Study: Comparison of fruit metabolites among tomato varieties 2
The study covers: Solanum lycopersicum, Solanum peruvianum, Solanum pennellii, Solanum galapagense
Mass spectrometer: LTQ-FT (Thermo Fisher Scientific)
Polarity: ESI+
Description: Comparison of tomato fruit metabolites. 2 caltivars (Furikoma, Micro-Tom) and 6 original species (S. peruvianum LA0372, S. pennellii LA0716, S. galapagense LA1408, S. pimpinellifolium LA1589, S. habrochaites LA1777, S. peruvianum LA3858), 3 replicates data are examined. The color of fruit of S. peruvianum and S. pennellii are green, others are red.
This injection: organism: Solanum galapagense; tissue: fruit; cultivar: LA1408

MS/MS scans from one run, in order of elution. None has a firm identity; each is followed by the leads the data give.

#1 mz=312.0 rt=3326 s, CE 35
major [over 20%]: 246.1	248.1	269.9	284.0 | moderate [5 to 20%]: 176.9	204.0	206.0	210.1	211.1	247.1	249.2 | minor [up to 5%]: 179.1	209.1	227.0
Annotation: Reads as inorganic or metal-containing ion. This scan alone may not settle the call. Estimated probability 0.78.

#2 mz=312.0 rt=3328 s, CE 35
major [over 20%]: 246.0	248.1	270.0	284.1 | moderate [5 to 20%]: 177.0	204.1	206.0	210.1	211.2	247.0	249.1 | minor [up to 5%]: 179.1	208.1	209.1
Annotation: Reads as inorganic or metal-containing ion. This scan alone may not settle the call. Estimated probability 0.78.

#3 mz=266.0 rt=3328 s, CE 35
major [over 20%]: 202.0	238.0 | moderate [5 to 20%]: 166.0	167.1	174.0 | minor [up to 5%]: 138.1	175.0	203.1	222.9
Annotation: Reads as inorganic or metal-containing ion. This scan alone may not settle the call. Estimated probability 0.78.

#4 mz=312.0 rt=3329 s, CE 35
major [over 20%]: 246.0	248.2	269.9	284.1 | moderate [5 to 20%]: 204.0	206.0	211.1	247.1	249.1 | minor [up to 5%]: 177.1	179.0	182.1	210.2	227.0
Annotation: Reads as inorganic or metal-containing ion. This scan alone may not settle the call. Estimated probability 0.78.

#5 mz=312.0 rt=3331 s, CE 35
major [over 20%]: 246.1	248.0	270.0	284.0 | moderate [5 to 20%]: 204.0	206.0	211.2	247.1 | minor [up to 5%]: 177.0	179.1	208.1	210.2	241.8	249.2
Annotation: Reads as inorganic or metal-containing ion. This scan alone may not settle the call. Estimated probability 0.78.

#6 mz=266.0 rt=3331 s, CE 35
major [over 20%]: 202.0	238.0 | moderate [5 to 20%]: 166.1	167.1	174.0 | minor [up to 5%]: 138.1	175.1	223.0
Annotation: Reads as inorganic or metal-containing ion. This scan alone may not settle the call. Estimated probability 0.78.

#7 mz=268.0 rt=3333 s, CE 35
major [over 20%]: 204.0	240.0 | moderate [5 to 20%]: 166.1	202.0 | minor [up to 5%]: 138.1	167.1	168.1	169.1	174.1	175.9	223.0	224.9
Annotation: Reads as inorganic or metal-containing ion. This scan alone may not settle the call. Estimated probability 0.78.

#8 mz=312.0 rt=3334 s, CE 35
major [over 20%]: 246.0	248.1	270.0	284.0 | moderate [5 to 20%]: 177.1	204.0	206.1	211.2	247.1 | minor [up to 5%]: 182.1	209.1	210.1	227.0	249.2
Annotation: Reads as inorganic or metal-containing ion. This scan alone may not settle the call. Estimated probability 0.78.

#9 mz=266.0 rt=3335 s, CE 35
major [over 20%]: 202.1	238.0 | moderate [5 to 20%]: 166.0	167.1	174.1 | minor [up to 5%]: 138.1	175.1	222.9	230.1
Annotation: Reads as inorganic or metal-containing ion. This scan alone may not settle the call. Estimated probability 0.78.

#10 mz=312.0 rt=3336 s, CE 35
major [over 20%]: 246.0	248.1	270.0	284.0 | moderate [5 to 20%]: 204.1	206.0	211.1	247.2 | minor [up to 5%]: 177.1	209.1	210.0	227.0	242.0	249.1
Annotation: Reads as inorganic or metal-containing ion. This scan alone may not settle the call. Estimated probability 0.78.

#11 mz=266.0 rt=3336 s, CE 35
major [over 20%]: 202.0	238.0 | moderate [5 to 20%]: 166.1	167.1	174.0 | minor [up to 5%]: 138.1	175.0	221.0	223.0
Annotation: Reads as inorganic or metal-containing ion. This scan alone may not settle the call. Estimated probability 0.78.

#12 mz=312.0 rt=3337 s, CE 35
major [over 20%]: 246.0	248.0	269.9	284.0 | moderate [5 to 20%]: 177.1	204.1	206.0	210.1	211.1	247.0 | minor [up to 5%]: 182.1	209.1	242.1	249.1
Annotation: Reads as inorganic or metal-containing ion. This scan alone may not settle the call. Estimated probability 0.78.

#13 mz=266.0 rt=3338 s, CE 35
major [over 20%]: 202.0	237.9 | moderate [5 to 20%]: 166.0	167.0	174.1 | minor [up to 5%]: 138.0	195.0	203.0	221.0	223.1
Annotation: Reads as inorganic or metal-containing ion. This scan alone may not settle the call. Estimated probability 0.78.

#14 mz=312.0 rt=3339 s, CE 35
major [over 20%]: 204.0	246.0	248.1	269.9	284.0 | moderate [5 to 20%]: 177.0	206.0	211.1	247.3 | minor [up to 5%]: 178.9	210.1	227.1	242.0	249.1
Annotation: Reads as inorganic or metal-containing ion. This scan alone may not settle the call. Estimated probability 0.78.

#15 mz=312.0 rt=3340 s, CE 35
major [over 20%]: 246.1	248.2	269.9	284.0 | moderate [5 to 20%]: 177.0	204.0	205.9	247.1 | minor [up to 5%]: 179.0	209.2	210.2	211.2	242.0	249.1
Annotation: Reads as inorganic or metal-containing ion. This scan alone may not settle the call. Estimated probability 0.78.

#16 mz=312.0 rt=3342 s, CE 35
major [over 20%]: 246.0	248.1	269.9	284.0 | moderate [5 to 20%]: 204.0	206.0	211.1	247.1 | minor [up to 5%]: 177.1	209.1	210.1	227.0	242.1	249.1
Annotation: Reads as inorganic or metal-containing ion. This scan alone may not settle the call. Estimated probability 0.78.

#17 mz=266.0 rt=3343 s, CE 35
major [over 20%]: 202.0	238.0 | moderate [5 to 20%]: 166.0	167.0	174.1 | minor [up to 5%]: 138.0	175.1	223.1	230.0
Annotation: Reads as inorganic or metal-containing ion. This scan alone may not settle the call. Estimated probability 0.76.

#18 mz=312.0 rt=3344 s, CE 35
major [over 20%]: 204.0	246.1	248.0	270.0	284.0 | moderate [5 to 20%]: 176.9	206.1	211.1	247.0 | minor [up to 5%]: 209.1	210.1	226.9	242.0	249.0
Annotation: Reads as inorganic or metal-containing ion. This scan alone may not settle the call. Estimated probability 0.78.

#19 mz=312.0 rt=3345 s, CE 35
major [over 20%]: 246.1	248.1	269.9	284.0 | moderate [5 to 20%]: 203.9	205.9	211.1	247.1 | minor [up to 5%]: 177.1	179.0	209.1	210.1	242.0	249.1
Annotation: Reads as inorganic or metal-containing ion. This scan alone may not settle the call. Estimated probability 0.78.

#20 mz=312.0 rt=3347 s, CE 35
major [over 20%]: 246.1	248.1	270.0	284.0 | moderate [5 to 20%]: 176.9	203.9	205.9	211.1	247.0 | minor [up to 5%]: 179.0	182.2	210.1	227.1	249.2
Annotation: Reads as inorganic or metal-containing ion. This scan alone may not settle the call. Estimated probability 0.78.

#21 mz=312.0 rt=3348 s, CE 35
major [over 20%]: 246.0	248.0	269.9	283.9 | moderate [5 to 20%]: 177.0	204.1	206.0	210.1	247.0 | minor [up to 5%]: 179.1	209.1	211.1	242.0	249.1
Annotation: Reads as metal adduct ion. This scan alone may not settle the call. Estimated probability 0.69.

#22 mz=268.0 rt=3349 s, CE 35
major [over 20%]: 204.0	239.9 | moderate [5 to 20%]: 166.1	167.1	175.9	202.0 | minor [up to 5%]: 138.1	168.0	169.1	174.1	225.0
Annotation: Reads as inorganic or metal-containing ion. Estimated probability 0.80.

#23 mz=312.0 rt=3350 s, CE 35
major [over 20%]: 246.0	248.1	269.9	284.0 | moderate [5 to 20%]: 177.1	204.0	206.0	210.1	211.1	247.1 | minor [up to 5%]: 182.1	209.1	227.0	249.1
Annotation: Reads as inorganic or metal-containing ion. This scan alone may not settle the call. Estimated probability 0.78.

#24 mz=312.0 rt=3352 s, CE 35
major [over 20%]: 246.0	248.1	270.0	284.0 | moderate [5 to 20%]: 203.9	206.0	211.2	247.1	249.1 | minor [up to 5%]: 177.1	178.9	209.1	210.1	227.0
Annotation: Reads as inorganic or metal-containing ion. This scan alone may not settle the call. Estimated probability 0.78.

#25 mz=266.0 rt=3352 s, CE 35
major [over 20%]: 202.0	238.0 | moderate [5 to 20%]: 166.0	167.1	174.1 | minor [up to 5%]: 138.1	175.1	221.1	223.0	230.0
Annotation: Reads as inorganic or metal-containing ion. This scan alone may not settle the call. Estimated probability 0.78.

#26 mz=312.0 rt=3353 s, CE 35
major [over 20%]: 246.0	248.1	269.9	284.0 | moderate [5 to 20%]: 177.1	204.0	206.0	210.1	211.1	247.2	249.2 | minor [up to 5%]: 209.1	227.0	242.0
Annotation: Reads as inorganic or metal-containing ion. This scan alone may not settle the call. Estimated probability 0.78.

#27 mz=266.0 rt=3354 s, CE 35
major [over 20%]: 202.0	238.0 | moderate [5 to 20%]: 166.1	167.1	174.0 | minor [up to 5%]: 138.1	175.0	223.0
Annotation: Reads as inorganic or metal-containing ion. This scan alone may not settle the call. Estimated probability 0.78.

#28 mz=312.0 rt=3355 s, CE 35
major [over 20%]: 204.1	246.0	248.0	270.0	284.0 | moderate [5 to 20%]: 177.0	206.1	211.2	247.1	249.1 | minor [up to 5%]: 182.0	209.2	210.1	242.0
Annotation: Reads as inorganic or metal-containing ion. This scan alone may not settle the call. Estimated probability 0.78.

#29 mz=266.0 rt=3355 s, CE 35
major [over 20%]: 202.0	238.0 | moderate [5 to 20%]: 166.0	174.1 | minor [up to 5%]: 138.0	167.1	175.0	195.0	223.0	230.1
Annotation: Reads as inorganic or metal-containing ion. This scan alone may not settle the call. Estimated probability 0.78.
